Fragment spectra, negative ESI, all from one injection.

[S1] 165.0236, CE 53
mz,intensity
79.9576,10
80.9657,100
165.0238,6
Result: C5H9O4S-; most likely C5H10O4S as [M-H]-. No structure assigned. Retention time: 160 s.
Annotated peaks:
  80.9657: HO3S- (loss of C5H8O)
  165.0238: C5H9O4S- (precursor)

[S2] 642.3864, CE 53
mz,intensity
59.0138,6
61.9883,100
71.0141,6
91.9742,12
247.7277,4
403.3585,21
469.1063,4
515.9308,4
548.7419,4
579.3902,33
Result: Ranked ion formulas (unconfirmed): C33H56NO11-, score 0.52. If C33H56NO11-: peaks explained: 403.3585 C27H47O2-, 71.0141 C3H3O2-, 59.0138 C2H3O2-. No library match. Retention time: 161 s.

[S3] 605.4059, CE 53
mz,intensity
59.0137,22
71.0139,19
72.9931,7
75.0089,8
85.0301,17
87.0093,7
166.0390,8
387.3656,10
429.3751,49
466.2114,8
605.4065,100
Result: Ion formula probably C35H57O8-. Retention time: 161 s.
Annotated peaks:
  59.0137: C2H3O2-
  71.0139: C3H3O2-
  72.9931: C2HO3-
  75.0089: C2H3O3-
  85.0301: C4H5O2-
  87.0093: C3H3O3-
  387.3656: C27H47O-
  429.3751: C29H49O2- (loss of C6H8O6)
  605.4065: C35H57O8- (precursor)

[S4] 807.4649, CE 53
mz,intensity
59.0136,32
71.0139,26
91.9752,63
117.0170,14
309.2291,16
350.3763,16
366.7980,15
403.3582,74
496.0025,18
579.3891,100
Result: No confident formula. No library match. Retention time: 161 s.

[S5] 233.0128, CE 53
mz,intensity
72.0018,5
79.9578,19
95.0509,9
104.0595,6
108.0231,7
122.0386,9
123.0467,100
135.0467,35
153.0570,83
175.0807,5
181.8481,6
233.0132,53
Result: C8H9O6S-; most likely C8H10O6S as [M-H]-. No structure assigned. Retention time: 164 s.

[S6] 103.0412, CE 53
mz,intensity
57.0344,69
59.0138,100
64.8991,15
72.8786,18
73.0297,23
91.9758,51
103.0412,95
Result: No confident formula. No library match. Retention time: 164 s.

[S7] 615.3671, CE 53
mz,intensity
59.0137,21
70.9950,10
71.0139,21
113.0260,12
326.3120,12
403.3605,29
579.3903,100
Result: C33H56ClO8-; most likely C33H56O8 as [M+Cl]-. No structure assigned. This ion alone may not settle the call. Retention time: 164 s.
Annotated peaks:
  59.0137: C2H3O2-
  71.0139: C3H3O2-
  403.3605: C27H47O2-
  579.3903: C33H55O8- (loss of HCl)

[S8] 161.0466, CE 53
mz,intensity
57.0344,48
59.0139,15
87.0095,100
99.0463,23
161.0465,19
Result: Ion formula probably C6H9O5-. Retention time: 164 s.
Annotated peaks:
  57.0344: C3H5O- (loss of C3H4O4)
  59.0139: C2H3O2- (loss of C4H6O3)
  87.0095: C3H3O3- (loss of C3H6O2)
  99.0463: C5H7O2- (loss of CH2O3)
  161.0465: C6H9O5- (precursor)

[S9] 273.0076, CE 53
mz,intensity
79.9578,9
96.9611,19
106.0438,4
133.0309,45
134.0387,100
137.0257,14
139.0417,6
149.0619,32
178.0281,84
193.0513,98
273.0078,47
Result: Tentatively ferulic acid 4-sulfate, COc1cc(C=CC(=O)O)ccc1OS(=O)(=O)O (C10H10O7S, [M-H]-). Retention time: 167 s.
Annotated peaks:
  96.9611: HO4S- (loss of C10H8O3)
  133.0309: C8H5O2- (loss of C2H4O5S)
  134.0387: C8H6O2-•
  137.0257: C7H5O3- (loss of C3H4O4S)
  149.0619: C9H9O2- (loss of CO5S)
  178.0281: C9H6O4-•
  193.0513: C10H9O4- (loss of SO3)
  273.0078: C10H9O7S- (precursor)
Structure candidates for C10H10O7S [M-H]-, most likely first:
  ferulic acid 4-sulfate, COc1cc(C=CC(=O)O)ccc1OS(=O)(=O)O, p=0.56
  Isoferulic acid 3-sulfate, COc1ccc(C=CC(=O)O)cc1OS(=O)(=O)O, p=0.09
  other, p=0.35

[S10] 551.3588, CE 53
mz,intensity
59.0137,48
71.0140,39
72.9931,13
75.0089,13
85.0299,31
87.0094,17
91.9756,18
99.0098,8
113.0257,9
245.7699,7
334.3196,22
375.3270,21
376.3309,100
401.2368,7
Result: Ion formula probably C31H51O8-. Retention time: 167 s.
Annotated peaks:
  59.0137: C2H3O2-
  71.0140: C3H3O2-
  72.9931: C2HO3-
  75.0089: C2H3O3-
  85.0299: C4H5O2-
  87.0094: C3H3O3-
  99.0098: C4H3O3-
  113.0257: C5H5O3-
  375.3270: C25H43O2- (loss of C6H8O6)

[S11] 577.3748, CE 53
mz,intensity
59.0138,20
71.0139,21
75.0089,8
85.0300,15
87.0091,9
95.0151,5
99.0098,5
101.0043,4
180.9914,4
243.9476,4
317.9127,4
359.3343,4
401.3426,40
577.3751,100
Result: Ion formula probably C33H53O8-. A better scan would help confirm this. Retention time: 167 s.
Annotated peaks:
  59.0138: C2H3O2-
  71.0139: C3H3O2-
  75.0089: C2H3O3-
  85.0300: C4H5O2-
  87.0091: C3H3O3-
  95.0151: C5H3O2-
  99.0098: C4H3O3-
  359.3343: C25H43O-
  401.3426: C27H45O2- (loss of C6H8O6)
  577.3751: C33H53O8- (precursor)

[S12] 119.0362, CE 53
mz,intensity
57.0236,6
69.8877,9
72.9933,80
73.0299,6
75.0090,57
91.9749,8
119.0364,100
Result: No confident formula. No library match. Retention time: 168 s.

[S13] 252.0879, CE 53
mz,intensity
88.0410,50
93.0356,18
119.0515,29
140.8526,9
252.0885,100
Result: C12H14NO5-; most likely C12H15NO5 as [M-H]-. No structure assigned. Likely class: Carboxylic acids and derivatives. Retention time: 168 s.
Annotated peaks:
  88.0410: C3H6NO2- (loss of C9H8O3)
  93.0356: C6H5O- (loss of C6H9NO4)
  119.0515: C8H7O- (loss of C4H7NO4)
  252.0885: C12H14NO5- (precursor)
Structure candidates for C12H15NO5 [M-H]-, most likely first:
  1-carboxyethyltyrosine, CC(NC(Cc1ccc(O)cc1)C(=O)O)C(=O)O, p=0.12
  COCC(=O)NC(Cc1ccc(O)cc1)C(=O)O, p=0.08
  other, p=0.80

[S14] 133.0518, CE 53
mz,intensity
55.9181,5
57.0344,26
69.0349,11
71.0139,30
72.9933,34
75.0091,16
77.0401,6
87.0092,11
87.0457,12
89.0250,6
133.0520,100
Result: Precursor loses CH2O2 to 87.0457. No confident formula. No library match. Retention time: 171 s.

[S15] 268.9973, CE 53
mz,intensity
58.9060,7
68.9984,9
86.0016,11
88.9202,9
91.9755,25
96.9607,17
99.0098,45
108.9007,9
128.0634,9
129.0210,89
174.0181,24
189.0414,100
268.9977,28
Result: C7H9O9S-; most likely C7H10O9S as [M-H]-. No structure assigned. Retention time: 177 s.
Annotated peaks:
  68.9984: C3HO2- (loss of C4H8O7S)
  96.9607: HO4S- (loss of C7H8O5)
  99.0098: C4H3O3- (loss of C3H6O6S)
  174.0181: C6H6O6-•
  189.0414: C7H9O6- (loss of SO3)
  268.9977: C7H9O9S- (precursor)
Structure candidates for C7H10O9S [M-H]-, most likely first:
  COC1=C(OS(=O)(=O)O)C(=O)OC1C(O)CO (in silico), p=0.13
  COC1=C(OS(=O)(=O)O)C(C(O)CO)OC1=O (in silico), p=0.08
  other, p=0.79

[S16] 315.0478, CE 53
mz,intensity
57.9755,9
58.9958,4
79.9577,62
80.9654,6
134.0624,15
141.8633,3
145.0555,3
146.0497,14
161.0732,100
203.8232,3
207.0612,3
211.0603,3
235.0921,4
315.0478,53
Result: Ion formula probably C12H15N2O4S2-. Retention time: 180 s.
Annotated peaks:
  57.9755: CNS-
  80.9654: HO3S-
  134.0624: C8H8NO- (loss of C4H7NO3S2)
  146.0497: C8H6N2O-•
  161.0732: C9H9N2O- (loss of C3H6O3S2)
  235.0921: C12H15N2OS- (loss of SO3)
  315.0478: C12H15N2O4S2- (precursor)
Structure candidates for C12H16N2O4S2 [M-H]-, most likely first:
  Cc1ccc(OS(=O)(=O)O)c(C)c1NC1=NCCCS1 (in silico), p=0.14
  other, p=0.86

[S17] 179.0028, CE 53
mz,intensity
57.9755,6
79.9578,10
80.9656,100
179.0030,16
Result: Likely inorganic or metal-containing ion. Retention time: 180 s.

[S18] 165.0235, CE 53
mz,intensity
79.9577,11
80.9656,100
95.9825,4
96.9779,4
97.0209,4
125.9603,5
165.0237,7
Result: Likely inorganic or metal-containing ion. Retention time: 183 s.

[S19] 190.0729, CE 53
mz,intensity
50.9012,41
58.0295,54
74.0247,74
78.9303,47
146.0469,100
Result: Ion formula probably C8H8N5O-. A better scan would help confirm this. Retention time: 184 s.

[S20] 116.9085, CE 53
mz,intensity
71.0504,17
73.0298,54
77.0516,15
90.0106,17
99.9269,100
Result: No confident formula. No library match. The spectrum may be mixed. Retention time: 184 s.

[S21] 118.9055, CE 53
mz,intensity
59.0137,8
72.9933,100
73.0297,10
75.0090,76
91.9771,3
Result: No confident formula. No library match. The spectrum may be mixed. Retention time: 184 s.

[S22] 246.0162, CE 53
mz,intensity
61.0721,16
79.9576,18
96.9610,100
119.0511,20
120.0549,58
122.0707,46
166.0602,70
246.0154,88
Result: Ion formula probably C9H9O6S-. What was isolated is the M+1 isotope of that ion. Retention time: 184 s.

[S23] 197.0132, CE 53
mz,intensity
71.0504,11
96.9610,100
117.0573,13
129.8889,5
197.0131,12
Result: Likely inorganic or metal-containing ion. Retention time: 187 s.

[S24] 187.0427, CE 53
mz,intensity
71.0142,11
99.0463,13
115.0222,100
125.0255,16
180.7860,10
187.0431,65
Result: Ion formula probably C8H11O3S-. A better scan would help confirm this. Retention time: 187 s.
Annotated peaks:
  71.0142: C3H3O2- (loss of C5H8OS)
  99.0463: C5H7O2- (loss of C3H4OS)
  115.0222: C5H7OS- (loss of C3H4O2)
  125.0255: C6H5O3- (loss of C2H6S)
  187.0431: C8H11O3S- (precursor)

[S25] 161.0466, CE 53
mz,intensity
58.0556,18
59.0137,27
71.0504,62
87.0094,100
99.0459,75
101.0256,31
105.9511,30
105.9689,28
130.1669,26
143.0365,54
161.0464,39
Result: Precursor loses H2O to 143.0365, C2H4O2 to 101.0256. No confident formula. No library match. Retention time: 190 s.

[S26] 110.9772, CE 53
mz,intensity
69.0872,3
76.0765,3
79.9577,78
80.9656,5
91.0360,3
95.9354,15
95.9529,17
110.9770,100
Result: Likely inorganic or metal-containing ion. Retention time: 190 s.

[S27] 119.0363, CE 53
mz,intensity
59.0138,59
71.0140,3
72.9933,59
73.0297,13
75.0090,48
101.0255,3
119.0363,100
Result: Possibly a dimer of the ion at 59.0138. No confident formula. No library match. Retention time: 193 s.

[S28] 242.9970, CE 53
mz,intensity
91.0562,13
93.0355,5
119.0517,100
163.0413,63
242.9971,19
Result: C9H7O6S-; most likely C9H8O6S as [M-H]-. No structure assigned. Retention time: 193 s.

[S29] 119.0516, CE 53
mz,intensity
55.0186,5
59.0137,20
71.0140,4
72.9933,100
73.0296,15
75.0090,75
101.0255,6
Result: No confident formula. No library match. The spectrum may be mixed. Retention time: 197 s.

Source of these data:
Species: Rattus norvegicus
Instrument: Thermo Q Exactive Orbitrap
Run details: treatment: vehicle (saline); time: 3 weeks treatment; material: serum; health: control (group housed); group: Control; chromatography: HILIC; SeQuant ZIC-HILIC (150 x 2.1mm,5um)
Project: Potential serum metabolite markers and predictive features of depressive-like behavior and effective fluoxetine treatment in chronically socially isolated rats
